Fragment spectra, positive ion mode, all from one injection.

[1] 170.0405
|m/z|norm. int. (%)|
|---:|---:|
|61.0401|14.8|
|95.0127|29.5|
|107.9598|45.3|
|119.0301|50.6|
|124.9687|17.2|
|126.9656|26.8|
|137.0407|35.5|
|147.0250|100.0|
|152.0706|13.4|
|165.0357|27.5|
Fragments with one fitting formula: 95.0127 C5H3O2+. It comes off at 0.3 min.

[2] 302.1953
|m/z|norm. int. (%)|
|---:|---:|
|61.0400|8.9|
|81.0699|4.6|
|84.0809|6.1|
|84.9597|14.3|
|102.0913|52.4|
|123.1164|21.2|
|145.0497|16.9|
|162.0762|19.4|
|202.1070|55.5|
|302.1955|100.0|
Tentatively CC1(C)CC(O)CC(C)(C)N1CCOC(=O)CCC(=O)O (C15H27NO5, [M+H]+). It comes off at 0.3 min.
Chance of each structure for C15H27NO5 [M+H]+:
- 0.57 CC1(C)CC(O)CC(C)(C)N1CCOC(=O)CCC(=O)O
- 0.05 CC1(C)CC(OC(=O)CCC(=O)O)CC(C)(C)N1CCO
- 0.38 other
Peak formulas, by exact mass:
- 81.0699 C6H9+
- 84.0809 C5H10N+
- 102.0913 C5H12NO+
- 123.1164 C9H15+
- 145.0497 C6H9O4+
- 162.0762 C6H12NO4+
- 202.1070 C9H16NO4+
- 302.1955 C15H28NO5+ precursor

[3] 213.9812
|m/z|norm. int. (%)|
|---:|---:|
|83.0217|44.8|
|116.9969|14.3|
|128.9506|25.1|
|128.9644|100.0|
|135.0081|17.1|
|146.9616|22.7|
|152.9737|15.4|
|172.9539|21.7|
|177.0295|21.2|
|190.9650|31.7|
Reads as inorganic or metal-containing ion. It comes off at 0.3 min.

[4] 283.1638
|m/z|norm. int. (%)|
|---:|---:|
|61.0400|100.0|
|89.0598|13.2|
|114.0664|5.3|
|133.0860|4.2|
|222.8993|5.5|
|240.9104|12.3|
Fragments with one fitting formula: 89.0598 C4H9O2+. Ranked ion formulas (unconfirmed): C14H23N2O4+ (score 0.10, explains 41%). It comes off at 0.3 min.

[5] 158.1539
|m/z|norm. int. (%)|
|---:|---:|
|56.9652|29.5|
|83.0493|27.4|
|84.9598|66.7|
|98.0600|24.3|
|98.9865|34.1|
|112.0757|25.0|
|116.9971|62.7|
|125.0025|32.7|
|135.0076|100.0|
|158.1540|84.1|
Ion formula C9H20NO+; adduct and structure open. A better scan would help confirm this. Much of the strong signal is not assigned to this ion. It comes off at 0.3 min.

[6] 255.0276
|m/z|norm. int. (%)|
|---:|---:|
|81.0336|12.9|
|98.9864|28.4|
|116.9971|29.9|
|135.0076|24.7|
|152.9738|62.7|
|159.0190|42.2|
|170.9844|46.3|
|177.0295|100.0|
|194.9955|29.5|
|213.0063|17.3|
Fragments with one fitting formula: 81.0336 C5H5O+. Ranked ion formulas (unconfirmed): C9H8ClN4O3+ (score 0.18, explains 75%). It comes off at 0.5 min.

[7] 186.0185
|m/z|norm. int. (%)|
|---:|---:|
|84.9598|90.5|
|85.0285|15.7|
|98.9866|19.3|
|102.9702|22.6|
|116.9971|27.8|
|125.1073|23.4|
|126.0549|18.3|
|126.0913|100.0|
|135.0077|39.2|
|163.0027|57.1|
Unknown. It comes off at 0.2 min.

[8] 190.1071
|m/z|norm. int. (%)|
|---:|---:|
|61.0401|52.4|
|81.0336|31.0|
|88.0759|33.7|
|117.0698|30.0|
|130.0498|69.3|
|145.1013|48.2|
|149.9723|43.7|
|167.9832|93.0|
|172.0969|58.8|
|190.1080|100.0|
Ion formula C8H16NO4+; adduct and structure open. It comes off at 0.1 min.
Peak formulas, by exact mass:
- 81.0336 C5H5O+
- 88.0759 C4H10NO+
- 130.0498 C5H8NO3+
- 172.0969 C8H14NO3+
- 190.1080 C8H16NO4+ precursor

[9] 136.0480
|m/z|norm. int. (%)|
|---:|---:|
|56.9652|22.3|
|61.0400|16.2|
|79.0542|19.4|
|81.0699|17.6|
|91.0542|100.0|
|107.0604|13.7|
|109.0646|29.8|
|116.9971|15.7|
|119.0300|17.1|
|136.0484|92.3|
Fragments with one fitting formula: 81.0699 C6H9+. It comes off at 0.2 min.

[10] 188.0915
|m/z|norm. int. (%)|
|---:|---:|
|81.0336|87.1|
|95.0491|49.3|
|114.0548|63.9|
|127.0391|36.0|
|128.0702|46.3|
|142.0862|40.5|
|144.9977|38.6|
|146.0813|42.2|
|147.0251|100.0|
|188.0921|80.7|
C8H14NO4+; most likely C8H13NO4 as [M+H]+. No structure assigned. It comes off at 0.4 min.
Peak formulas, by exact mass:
- 81.0336 C5H5O+
- 95.0491 C6H7O+
- 114.0548 C5H8NO2+
- 127.0391 C6H7O3+
- 128.0702 C6H10NO2+
- 142.0862 C7H12NO2+
- 146.0813 C6H12NO3+
- 188.0921 C8H14NO4+ precursor

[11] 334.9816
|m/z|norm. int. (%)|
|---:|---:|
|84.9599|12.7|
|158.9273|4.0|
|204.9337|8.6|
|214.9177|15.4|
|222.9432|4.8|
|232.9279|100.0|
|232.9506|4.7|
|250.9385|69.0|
Reads as inorganic or metal-containing ion. It comes off at 0.3 min.

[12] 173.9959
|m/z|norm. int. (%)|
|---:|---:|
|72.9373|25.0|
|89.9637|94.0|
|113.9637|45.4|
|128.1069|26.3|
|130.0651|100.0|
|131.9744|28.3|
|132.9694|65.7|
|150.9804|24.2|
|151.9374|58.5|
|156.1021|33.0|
Likely iron adduct ion: FeC3H8N3O2+. A better scan would help confirm this. It comes off at 0.2 min.

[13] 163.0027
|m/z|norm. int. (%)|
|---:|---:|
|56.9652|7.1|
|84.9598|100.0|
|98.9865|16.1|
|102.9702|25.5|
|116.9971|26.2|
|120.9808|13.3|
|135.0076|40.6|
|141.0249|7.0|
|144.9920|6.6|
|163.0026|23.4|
Likely calcium adduct ion: CaC3H6N3ONa+. It comes off at 0.3 min.

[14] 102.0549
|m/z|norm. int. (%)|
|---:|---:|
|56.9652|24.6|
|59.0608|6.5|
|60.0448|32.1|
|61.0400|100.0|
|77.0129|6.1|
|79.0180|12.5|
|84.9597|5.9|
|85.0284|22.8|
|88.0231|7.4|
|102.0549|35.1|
C4H8NO2+; most likely C4H7NO2 as [M+H]+. No structure assigned. Much of the strong signal is not assigned to this ion. It comes off at 0.3 min.

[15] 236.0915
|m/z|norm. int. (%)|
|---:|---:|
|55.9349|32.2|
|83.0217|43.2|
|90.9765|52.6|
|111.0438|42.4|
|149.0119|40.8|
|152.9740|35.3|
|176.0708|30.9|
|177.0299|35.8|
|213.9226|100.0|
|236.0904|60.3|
Tentative composition C12H14NO4+. Much of the strong signal is not assigned to this ion. It comes off at 0.3 min.

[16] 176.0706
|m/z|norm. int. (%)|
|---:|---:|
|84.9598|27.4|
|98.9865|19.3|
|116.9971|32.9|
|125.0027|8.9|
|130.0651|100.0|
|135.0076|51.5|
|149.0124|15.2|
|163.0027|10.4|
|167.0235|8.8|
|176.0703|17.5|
Tentatively Indole-3-acetic acid, O=C(O)Cc1c[nH]c2ccccc12 (C10H9NO2, [M+H]+). It comes off at 0.3 min.

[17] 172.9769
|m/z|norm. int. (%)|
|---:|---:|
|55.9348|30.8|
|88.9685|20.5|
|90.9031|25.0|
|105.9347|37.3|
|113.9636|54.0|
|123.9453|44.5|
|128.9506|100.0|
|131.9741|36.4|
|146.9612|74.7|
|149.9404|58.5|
Reads as inorganic or metal-containing ion. It comes off at 0.3 min.

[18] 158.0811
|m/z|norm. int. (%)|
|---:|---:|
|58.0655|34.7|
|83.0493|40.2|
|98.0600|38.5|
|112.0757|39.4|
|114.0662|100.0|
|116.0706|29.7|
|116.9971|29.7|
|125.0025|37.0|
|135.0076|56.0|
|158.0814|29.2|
C7H12NO3+; most likely C7H11NO3 as [M+H]+. No structure assigned. It comes off at 0.3 min.

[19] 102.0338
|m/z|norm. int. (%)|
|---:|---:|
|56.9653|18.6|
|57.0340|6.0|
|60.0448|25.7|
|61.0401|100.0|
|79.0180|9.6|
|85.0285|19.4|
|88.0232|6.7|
No annotation. It comes off at 0.1 min.

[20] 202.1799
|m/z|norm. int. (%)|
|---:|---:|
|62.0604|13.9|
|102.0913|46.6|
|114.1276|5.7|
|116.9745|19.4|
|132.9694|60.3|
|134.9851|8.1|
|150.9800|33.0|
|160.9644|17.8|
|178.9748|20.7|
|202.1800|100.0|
Tentative composition C11H24NO2+. It comes off at 0.3 min.

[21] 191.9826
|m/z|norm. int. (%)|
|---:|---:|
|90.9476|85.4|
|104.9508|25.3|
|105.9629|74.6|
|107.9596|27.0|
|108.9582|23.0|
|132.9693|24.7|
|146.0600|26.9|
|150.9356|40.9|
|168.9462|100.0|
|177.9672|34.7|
Reads as inorganic or metal-containing ion. It comes off at 0.3 min.

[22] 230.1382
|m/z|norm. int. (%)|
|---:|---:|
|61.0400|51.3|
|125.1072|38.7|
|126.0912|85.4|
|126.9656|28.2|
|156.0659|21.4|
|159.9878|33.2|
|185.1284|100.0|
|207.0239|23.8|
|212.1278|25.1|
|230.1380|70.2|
Ion formula C11H20NO4+; adduct and structure open. A better scan would help confirm this. Much of the strong signal is not assigned to this ion. It comes off at 0.3 min.

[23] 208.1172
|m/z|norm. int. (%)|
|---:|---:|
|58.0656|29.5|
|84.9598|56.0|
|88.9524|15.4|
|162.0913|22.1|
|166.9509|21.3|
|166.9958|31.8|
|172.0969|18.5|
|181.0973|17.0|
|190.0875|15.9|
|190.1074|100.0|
C8H18NO5+; most likely C8H17NO5 as [M+H]+. No structure assigned. It comes off at 0.5 min.

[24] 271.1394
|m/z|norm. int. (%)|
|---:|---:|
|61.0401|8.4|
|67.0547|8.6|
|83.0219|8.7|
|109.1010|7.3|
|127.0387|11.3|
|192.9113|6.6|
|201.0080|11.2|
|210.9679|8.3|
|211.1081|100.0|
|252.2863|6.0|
Fragments with one fitting formula: 67.0547 C5H7+. Ranked ion formulas (unconfirmed): C11H19N4O4+ (score 0.21, explains 49%). It comes off at 0.1 min.

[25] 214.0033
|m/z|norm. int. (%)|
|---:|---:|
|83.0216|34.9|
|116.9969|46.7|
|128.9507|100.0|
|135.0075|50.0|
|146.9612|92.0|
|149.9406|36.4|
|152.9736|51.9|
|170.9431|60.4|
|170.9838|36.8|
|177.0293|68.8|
Reads as inorganic or metal-containing ion. It comes off at 0.4 min.

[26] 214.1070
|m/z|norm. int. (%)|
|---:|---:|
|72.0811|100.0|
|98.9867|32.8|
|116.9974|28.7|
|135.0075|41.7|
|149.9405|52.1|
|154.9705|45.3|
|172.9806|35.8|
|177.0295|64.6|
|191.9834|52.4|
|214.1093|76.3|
Fragments with one fitting formula: 72.0811 C4H10N+. It comes off at 0.1 min.

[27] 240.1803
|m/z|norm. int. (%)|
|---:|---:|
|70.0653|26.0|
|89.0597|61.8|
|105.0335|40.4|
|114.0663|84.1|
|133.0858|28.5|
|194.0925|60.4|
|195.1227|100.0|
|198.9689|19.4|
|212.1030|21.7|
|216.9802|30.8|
Ion formula C10H26NO5+; adduct and structure open. A better scan would help confirm this. It comes off at 0.5 min.

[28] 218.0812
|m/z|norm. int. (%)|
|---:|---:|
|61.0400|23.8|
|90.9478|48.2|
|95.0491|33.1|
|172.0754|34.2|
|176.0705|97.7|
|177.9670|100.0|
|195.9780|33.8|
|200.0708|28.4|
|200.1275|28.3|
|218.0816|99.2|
Tentative composition C12H12NO3+. It comes off at 0.6 min.

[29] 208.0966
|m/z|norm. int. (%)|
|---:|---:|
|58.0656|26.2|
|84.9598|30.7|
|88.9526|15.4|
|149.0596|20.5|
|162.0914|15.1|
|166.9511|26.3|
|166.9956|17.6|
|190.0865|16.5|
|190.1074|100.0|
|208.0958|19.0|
Tentative composition C11H14NO3+. This spectrum alone may not be enough to confirm it. Much of the strong signal is not assigned to this ion. It comes off at 0.2 min.

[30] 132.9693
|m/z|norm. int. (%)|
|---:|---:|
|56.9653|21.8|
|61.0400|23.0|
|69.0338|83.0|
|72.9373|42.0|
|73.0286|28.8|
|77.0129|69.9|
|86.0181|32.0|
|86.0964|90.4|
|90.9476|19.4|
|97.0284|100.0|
Unknown. It comes off at 0.3 min.

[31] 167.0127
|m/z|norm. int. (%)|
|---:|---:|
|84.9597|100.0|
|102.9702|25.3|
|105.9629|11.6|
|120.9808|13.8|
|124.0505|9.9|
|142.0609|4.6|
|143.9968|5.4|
Reads as inorganic or metal-containing ion. It comes off at 0.3 min.

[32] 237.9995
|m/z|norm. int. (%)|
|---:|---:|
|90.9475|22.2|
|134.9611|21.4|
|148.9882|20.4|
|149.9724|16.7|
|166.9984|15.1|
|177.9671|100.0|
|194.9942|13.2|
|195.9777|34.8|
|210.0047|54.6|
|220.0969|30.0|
Reads as inorganic or metal-containing ion. It comes off at 0.1 min.

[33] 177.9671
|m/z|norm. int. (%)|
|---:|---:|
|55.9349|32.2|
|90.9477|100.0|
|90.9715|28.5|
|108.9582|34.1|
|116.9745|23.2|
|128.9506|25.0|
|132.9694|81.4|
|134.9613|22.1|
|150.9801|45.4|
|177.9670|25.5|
Reads as inorganic or metal-containing ion. It comes off at 0.2 min.

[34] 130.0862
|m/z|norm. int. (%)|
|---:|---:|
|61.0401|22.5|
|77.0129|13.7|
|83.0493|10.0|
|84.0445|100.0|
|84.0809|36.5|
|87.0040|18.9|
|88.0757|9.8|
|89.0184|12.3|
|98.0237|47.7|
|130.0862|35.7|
C6H12NO2+; most likely C6H11NO2 as [M+H]+. No structure assigned. It comes off at 0.2 min.
Peak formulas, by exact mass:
- 83.0493 C5H7O+
- 84.0445 C4H6NO+
- 84.0809 C5H10N+
- 88.0757 C4H10NO+
- 130.0862 C6H12NO2+ precursor

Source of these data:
Instrument: Q Exactive
Study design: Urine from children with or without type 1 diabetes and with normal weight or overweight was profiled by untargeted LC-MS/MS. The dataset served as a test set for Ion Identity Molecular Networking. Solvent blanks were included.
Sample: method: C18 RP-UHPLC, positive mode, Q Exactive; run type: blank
Title: IIN - Seed Urine Data
MassIVE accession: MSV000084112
